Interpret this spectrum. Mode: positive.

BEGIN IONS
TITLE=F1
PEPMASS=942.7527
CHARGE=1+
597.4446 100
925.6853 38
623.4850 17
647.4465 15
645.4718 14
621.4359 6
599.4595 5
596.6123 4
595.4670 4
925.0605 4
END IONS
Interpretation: Ion formula probably C61H100NO6+. A better scan would help confirm this. tR 26.0 min.

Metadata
Sample origin: Homo sapiens
Acquired on: LTQ Velos ETD
Run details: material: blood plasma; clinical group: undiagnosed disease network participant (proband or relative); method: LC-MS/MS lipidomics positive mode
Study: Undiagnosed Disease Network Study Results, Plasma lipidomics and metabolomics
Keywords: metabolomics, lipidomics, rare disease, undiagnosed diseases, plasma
